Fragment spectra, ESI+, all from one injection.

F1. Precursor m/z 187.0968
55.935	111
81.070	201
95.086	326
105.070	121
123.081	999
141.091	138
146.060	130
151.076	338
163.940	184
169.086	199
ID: Ion C9H15O4+, likely [M+H]+ of C9H14O4; structure open. Estimated probability 0.81. RT = 99 s.
Assigned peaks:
- 169.086: C9H13O3+ loss of H2O
- 151.076: C9H11O2+ loss of 2 H2O
- 141.091: C8H13O2+ loss of CH2O2
- 123.081: C8H11O+ loss of CH2O2 + H2O
- 105.070: C8H9+ loss of CH6O4
- 95.086: C7H11+ loss of C2H4O4
- 81.070: C6H9+

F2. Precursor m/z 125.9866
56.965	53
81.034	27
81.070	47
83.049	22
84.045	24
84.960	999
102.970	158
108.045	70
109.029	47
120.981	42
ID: Likely calcium adduct ion: CaC3H4NO2+. Estimated probability 0.65. RT = 114 s

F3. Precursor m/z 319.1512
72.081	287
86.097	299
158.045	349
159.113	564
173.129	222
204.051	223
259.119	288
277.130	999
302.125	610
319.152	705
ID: Ion formula probably C14H19N6O3+. A better scan would help confirm this. Estimated probability 0.75. RT = 120 s.
Assigned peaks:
- 319.152: C14H19N6O3+ precursor
- 302.125: C14H16N5O3+ loss of NH3
- 277.130: C13H17N4O3+ loss of CH2N2
- 259.119: C13H15N4O2+ loss of CH4N2O
- 159.113: C7H15N2O2+
- 86.097: C5H12N+
- 72.081: C4H10N+

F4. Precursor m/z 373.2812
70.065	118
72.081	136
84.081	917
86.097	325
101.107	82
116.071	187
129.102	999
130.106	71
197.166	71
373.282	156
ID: [M+H]+ of C18H36N4O4; a weak lead is Leu-Lys-Leu, CC(C)CC(N)C(=O)NC(CCCCN)C(=O)NC(CC(C)C)C(=O)O or something close to it. Class: Polypeptides. Estimated probability 0.52. RT = 114 s.
Assigned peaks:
- 373.282: C18H37N4O4+ precursor
- 197.166: C11H21N2O+
- 129.102: C6H13N2O+
- 116.071: C5H10NO2+
- 101.107: C5H13N2+
- 86.097: C5H12N+
- 84.081: C5H10N+
- 72.081: C4H10N+
- 70.065: C4H8N+

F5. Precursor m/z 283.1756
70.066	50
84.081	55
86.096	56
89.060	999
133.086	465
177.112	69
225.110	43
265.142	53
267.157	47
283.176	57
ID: Likely Hexaethylene glycol, OCCOCCOCCOCCOCCOCCO (C12H26O7, [M+H]+). Estimated probability 0.90. RT = 113 s.
Candidates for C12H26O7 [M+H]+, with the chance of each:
- Hexaethylene glycol, OCCOCCOCCOCCOCCOCCO, p=0.90
- none of these, p=0.10
Assigned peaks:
- 283.176: C12H27O7+ precursor
- 177.112: C8H17O4+
- 133.086: C6H13O3+
- 89.060: C4H9O2+

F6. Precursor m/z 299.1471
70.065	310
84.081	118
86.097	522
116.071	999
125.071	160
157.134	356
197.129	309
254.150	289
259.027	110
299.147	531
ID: Fragments with one fitting formula: 157.134 C8H17N2O+, 125.071 C6H9N2O+, 116.071 C5H10NO2+, 86.097 C5H12N+, 84.081 C5H10N+, 70.065 C4H8N+. Formula: undetermined. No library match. RT = 101 s

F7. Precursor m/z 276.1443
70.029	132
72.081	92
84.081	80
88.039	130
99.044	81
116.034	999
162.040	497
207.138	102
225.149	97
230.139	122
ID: Ion C12H22NO6+, likely [M+H]+ of C12H21NO6; structure open. A better scan would help confirm this. Estimated probability 0.75. RT = 102 s.
Assigned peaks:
- 230.139: C11H20NO4+ loss of CH2O2
- 162.040: C5H8NO5+
- 116.034: C4H6NO3+
- 99.044: C5H7O2+
- 88.039: C3H6NO2+
- 84.081: C5H10N+
- 72.081: C4H10N+
- 70.029: C3H4NO+

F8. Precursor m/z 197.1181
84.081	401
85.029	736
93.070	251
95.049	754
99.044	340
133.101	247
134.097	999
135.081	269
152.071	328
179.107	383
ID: Losses from the precursor: H2O to 179.107, CH2O2 + H2O to 133.101. Fragments with one fitting formula: 152.071 C8H10NO2+, 135.081 C9H11O+, 134.097 C9H12N+, 133.101 C10H13+, 99.044 C5H7O2+, 95.049 C6H7O+, 93.070 C7H9+, 85.029 C4H5O2+. Formula: undetermined. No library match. RT = 108 s

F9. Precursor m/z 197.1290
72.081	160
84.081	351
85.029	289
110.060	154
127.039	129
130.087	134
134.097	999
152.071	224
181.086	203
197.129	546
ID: Losses from the precursor: C2H7N to 152.071. Candidate ion formulas, none certain: C10H17N2O2+ 0.63. Assuming C10H17N2O2+: fragment formulas: 152.071 C8H10NO2+, 134.097 C9H12N+, 130.087 C6H12NO2+, 110.060 C6H8NO+, 85.029 C4H5O2+, 84.081 C5H10N+, 72.081 C4H10N+. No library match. RT = 99 s

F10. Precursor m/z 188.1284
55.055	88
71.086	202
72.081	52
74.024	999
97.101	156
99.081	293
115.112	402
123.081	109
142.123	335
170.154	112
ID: Likely 2-amino-4-oxononanoic acid, CCCCCC(=O)CC(N)C(=O)O (C9H17NO3, [M+H]+). Estimated probability 0.70. RT = 105 s.
Candidates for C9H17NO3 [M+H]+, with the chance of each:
- 2-amino-4-oxononanoic acid, CCCCCC(=O)CC(N)C(=O)O, p=0.70
- none of these, p=0.30
Assigned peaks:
- 142.123: C8H16NO+ loss of CH2O2
- 123.081: C8H11O+ loss of CH7NO2
- 115.112: C7H15O+ loss of C2H3NO2
- 99.081: C6H11O+ loss of C3H7NO2
- 97.101: C7H13+ loss of C2H5NO3
- 74.024: C2H4NO2+
- 72.081: C4H10N+
- 71.086: C5H11+
- 55.055: C4H7+

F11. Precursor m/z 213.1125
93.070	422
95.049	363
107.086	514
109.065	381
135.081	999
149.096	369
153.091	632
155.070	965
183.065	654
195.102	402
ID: Losses from the precursor: H2O to 195.102, C2H4O2 to 153.091, CH2O2 + H2O to 149.096. Fragments with one fitting formula: 155.070 C8H11O3+, 149.096 C10H13O+, 135.081 C9H11O+, 109.065 C7H9O+, 107.086 C8H11+, 95.049 C6H7O+, 93.070 C7H9+. Formula: undetermined. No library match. RT = 120 s

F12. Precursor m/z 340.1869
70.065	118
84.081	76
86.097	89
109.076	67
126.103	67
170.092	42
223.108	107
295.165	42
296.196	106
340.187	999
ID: Ion formula probably C16H26N3O5+. Estimated probability 0.61. RT = 110 s.
Assigned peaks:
- 340.187: C16H26N3O5+ precursor
- 296.196: C15H26N3O3+ loss of CO2
- 295.165: C15H23N2O4+ loss of CH3NO
- 223.108: C11H15N2O3+
- 170.092: C7H12N3O2+
- 126.103: C6H12N3+
- 109.076: C6H9N2+
- 86.097: C5H12N+
- 84.081: C5H10N+
- 70.065: C4H8N+

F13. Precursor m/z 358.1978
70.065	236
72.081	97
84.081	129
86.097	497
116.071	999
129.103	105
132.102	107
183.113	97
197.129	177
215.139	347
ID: [M+H]+ of C16H27N3O6; a weak lead is Glu-Leu-Pro, CC(C)CC(NC(=O)C(N)CCC(=O)O)C(=O)N1CCCC1C(=O)O or something close to it. Estimated probability 0.52. RT = 115 s.
Candidates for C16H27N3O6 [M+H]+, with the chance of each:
- Glu-Leu-Pro, CC(C)CC(NC(=O)C(N)CCC(=O)O)C(=O)N1CCCC1C(=O)O, p=0.40
- Glu-Ile-Pro, CCC(C)C(NC(=O)C(N)CCC(=O)O)C(=O)N1CCCC1C(=O)O, p=0.05
- none of these, p=0.55
Assigned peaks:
- 215.139: C10H19N2O3+
- 197.129: C10H17N2O2+
- 183.113: C9H15N2O2+
- 132.102: C6H14NO2+
- 129.103: C6H13N2O+
- 116.071: C5H10NO2+
- 86.097: C5H12N+
- 84.081: C5H10N+
- 72.081: C4H10N+
- 70.065: C4H8N+

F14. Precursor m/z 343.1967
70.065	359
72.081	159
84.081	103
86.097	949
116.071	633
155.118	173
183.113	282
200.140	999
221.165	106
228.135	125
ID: [M+H]+ of C15H26N4O5; a weak lead is Asn-Leu-Pro, CC(C)CC(NC(=O)C(N)CC(N)=O)C(=O)N1CCCC1C(=O)O or something close to it. Class: Carboxylic acids and derivatives. Estimated probability 0.52. RT = 98 s.
Candidates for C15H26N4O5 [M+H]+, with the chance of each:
- Asn-Ile-Pro, CCC(C)C(NC(=O)C(N)CC(N)=O)C(=O)N1CCCC1C(=O)O, p=0.27
- Asn-Leu-Pro, CC(C)CC(NC(=O)C(N)CC(N)=O)C(=O)N1CCCC1C(=O)O, p=0.09
- none of these, p=0.64
Assigned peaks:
- 228.135: C10H18N3O3+
- 221.165: C13H21N2O+
- 200.140: C9H18N3O2+
- 183.113: C9H15N2O2+
- 155.118: C8H15N2O+
- 116.071: C5H10NO2+
- 86.097: C5H12N+
- 84.081: C5H10N+
- 72.081: C4H10N+
- 70.065: C4H8N+

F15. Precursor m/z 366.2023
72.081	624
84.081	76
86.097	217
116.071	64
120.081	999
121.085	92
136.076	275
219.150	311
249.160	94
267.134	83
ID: Ion C18H28N3O5+, likely [M+H]+ of C18H27N3O5; structure open. Estimated probability 0.98. RT = 99 s.
Candidates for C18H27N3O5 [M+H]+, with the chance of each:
- Val-Phe-Thr, CC(C)C(N)C(=O)NC(Cc1ccccc1)C(=O)NC(C(=O)O)C(C)O, p=0.30
- Phe-Val-Thr, CC(C)C(NC(=O)C(N)Cc1ccccc1)C(=O)NC(C(=O)O)C(C)O, p=0.03
- none of these, p=0.67
Assigned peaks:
- 267.134: C13H19N2O4+ loss of C5H9NO
- 249.160: C14H21N2O2+
- 219.150: C13H19N2O+
- 136.076: C8H10NO+
- 120.081: C8H10N+
- 116.071: C5H10NO2+
- 86.097: C5H12N+
- 84.081: C5H10N+
- 72.081: C4H10N+

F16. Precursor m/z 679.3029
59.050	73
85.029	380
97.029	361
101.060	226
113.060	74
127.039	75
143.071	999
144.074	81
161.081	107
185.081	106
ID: Fragments with one fitting formula: 143.071 C7H11O3+, 127.039 C6H7O3+, 113.060 C6H9O2+, 101.060 C5H9O2+, 97.029 C5H5O2+, 85.029 C4H5O2+, 59.050 C3H7O+. Candidate ion formulas, none certain: C28H47N4O15+ 0.11. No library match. RT = 119 s

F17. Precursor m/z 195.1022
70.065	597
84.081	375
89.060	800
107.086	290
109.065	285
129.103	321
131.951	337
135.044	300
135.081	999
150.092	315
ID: Losses from the precursor: C2H4O2 to 135.081. Fragments with one fitting formula: 150.092 C9H12NO+, 135.081 C9H11O+, 129.103 C6H13N2O+, 109.065 C7H9O+, 107.086 C8H11+, 89.060 C4H9O2+, 84.081 C5H10N+, 70.065 C4H8N+. Formula: undetermined. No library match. RT = 120 s

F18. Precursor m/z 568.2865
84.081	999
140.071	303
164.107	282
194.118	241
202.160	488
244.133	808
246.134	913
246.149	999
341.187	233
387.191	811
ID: Ion C27H42N3O10+, likely [M+H]+ of C27H41N3O10; structure open. Class: Carboxylic acids and derivatives. Estimated probability 0.84. RT = 119 s.
Candidates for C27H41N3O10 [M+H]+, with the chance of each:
- O=C(O)C(CCc1ccccc1)NC(CCCCNCC(=O)C(O)C(O)C(O)CO)C(=O)N1CCCC1C(=O)O (in silico), p=0.21
- none of these, p=0.79
Assigned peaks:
- 387.191: C21H27N2O5+
- 341.187: C20H25N2O3+
- 246.149: C15H20NO2+
- 246.134: C11H20NO5+
- 244.133: C15H18NO2+
- 202.160: C14H20N+
- 194.118: C11H16NO2+
- 164.107: C10H14NO+
- 140.071: C7H10NO2+
- 84.081: C5H10N+

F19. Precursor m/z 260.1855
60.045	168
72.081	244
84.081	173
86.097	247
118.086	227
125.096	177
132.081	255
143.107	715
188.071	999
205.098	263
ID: Ion formula probably C13H26NO4+. Estimated probability 0.59. RT = 108 s.
Assigned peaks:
- 143.107: C8H15O2+
- 132.081: C9H10N+
- 125.096: C8H13O+
- 118.086: C5H12NO2+
- 86.097: C5H12N+
- 84.081: C5H10N+
- 72.081: C4H10N+
- 60.045: C2H6NO+

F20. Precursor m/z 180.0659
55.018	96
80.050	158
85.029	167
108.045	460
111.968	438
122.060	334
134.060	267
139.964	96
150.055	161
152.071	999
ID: Ion formula probably C9H10NO3+. Estimated probability 0.77. RT = 96 s.
Candidates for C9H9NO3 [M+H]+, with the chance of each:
- CC1C(=O)OCc2ccc(C=O)n21, p=0.22
- none of these, p=0.78
Assigned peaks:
- 152.071: C8H10NO2+ loss of CO
- 150.055: C8H8NO2+ loss of CH2O
- 134.060: C8H8NO+ loss of CH2O2
- 122.060: C7H8NO+ loss of C2H2O2
- 108.045: C6H6NO+ loss of C3H4O2
- 85.029: C4H5O2+ loss of C5H5NO
- 80.050: C5H6N+
- 55.018: C3H3O+

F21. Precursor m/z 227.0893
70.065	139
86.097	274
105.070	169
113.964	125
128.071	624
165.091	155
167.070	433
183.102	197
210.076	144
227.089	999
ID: Fragments with one fitting formula: 70.065 C4H8N+. Formula: undetermined. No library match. RT = 100 s

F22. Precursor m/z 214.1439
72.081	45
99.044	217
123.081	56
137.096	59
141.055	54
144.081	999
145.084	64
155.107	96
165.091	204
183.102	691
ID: Ion formula probably C11H20NO3+. A better scan would help confirm this. Estimated probability 0.90. RT = 112 s.
Assigned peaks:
- 183.102: C10H15O3+ loss of CH5N
- 165.091: C10H13O2+ loss of CH7NO
- 155.107: C9H15O2+ loss of C2H5NO
- 141.055: C7H9O3+ loss of C4H11N
- 137.096: C9H13O+ loss of C2H7NO2
- 123.081: C8H11O+ loss of C3H9NO2
- 99.044: C5H7O2+

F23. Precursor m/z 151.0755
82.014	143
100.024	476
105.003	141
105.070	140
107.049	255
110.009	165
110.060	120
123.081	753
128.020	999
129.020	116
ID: The ion is C9H11O2+. Some main peaks are unassigned, so the spectrum may be mixed. RT = 104 s

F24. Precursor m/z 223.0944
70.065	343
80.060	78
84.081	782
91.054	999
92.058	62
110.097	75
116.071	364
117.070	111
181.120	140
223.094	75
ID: Fragments with one fitting formula: 116.071 C5H10NO2+, 84.081 C5H10N+, 70.065 C4H8N+. Formula: undetermined. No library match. RT = 116 s

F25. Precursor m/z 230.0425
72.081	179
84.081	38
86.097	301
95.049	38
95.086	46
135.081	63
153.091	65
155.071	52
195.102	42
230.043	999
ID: The ion is C10H9NNaO4+. Another ion of the same compound would help confirm this. RT = 116 s

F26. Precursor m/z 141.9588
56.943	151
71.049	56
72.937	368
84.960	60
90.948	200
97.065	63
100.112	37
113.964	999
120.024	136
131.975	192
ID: Reads as inorganic or metal-containing ion. Estimated probability 0.80. RT = 104 s

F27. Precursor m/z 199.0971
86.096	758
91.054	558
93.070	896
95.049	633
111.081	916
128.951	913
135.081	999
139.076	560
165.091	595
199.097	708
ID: Losses from the precursor: C2H4O2 to 139.076, CH2O2 + H2O to 135.081. Fragments with one fitting formula: 135.081 C9H11O+, 111.081 C7H11O+, 95.049 C6H7O+, 93.070 C7H9+, 91.054 C7H7+. Formula: undetermined. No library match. RT = 121 s

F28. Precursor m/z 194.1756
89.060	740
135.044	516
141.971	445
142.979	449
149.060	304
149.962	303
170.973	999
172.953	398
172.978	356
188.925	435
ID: Formula: undetermined. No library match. RT = 109 s

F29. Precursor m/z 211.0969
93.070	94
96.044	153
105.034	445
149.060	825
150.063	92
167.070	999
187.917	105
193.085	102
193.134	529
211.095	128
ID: Ion C11H15O4+, likely [M+H]+ of C11H14O4; structure open. Estimated probability 0.89. RT = 108 s.
Candidates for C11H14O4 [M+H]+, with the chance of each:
- 2-(2-Hydroxyethoxy)ethyl benzoate, O=C(OCCOCCO)c1ccccc1, p=0.14
- none of these, p=0.86
Assigned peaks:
- 211.095: C11H15O4+ precursor
- 193.085: C11H13O3+ loss of H2O
- 167.070: C9H11O3+ loss of C2H4O
- 149.060: C9H9O2+ loss of C2H6O2
- 105.034: C7H5O+
- 93.070: C7H9+

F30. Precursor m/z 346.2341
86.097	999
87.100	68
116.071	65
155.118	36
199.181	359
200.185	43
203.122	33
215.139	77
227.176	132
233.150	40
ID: [M+H]+ of C16H31N3O5; a weak lead is Leu-Leu-Thr, CC(C)CC(N)C(=O)NC(CC(C)C)C(=O)NC(C(=O)O)C(C)O or something close to it. Class: Polypeptides. Estimated probability 0.51. RT = 98 s.
Assigned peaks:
- 233.150: C10H21N2O4+
- 227.176: C12H23N2O2+
- 215.139: C10H19N2O3+
- 199.181: C11H23N2O+
- 116.071: C5H10NO2+
- 86.097: C5H12N+

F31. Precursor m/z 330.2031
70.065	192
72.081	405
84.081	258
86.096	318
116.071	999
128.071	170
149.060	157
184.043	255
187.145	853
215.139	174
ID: Ion C15H28N3O5+, likely [M+H]+ of C15H27N3O5; structure open. Estimated probability 0.95. RT = 96 s.
Candidates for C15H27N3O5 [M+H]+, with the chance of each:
- Thr-Ile-Pro, CCC(C)C(NC(=O)C(N)C(C)O)C(=O)N1CCCC1C(=O)O, p=0.17
- Thr-Leu-Pro, CC(C)CC(NC(=O)C(N)C(C)O)C(=O)N1CCCC1C(=O)O, p=0.09
- none of these, p=0.74
Assigned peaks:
- 215.139: C10H19N2O3+
- 187.145: C9H19N2O2+
- 149.060: C9H9O2+
- 128.071: C6H10NO2+
- 116.071: C5H10NO2+
- 86.096: C5H12N+
- 84.081: C5H10N+
- 72.081: C4H10N+
- 70.065: C4H8N+

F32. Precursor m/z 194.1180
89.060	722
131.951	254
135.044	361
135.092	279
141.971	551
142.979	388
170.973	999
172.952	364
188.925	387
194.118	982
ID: The ion is C11H16NO2+. A better scan would help confirm this. Some main peaks are unassigned, so the spectrum may be mixed. RT = 102 s

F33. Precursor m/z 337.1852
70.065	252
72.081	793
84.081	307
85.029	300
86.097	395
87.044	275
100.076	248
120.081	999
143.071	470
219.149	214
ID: Fragments with one fitting formula: 143.071 C7H11O3+, 120.081 C8H10N+, 100.076 C5H10NO+, 87.044 C4H7O2+, 86.097 C5H12N+, 85.029 C4H5O2+, 84.081 C5H10N+, 72.081 C4H10N+, 70.065 C4H8N+. Formula: undetermined. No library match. RT = 108 s

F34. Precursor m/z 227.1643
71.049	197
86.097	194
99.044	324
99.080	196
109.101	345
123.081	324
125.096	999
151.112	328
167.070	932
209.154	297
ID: Losses from the precursor: H2O to 209.154. Fragments with one fitting formula: 151.112 C10H15O+, 125.096 C8H13O+, 123.081 C8H11O+, 109.101 C8H13+, 99.080 C6H11O+, 99.044 C5H7O2+, 71.049 C4H7O+. Formula: undetermined. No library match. RT = 113 s
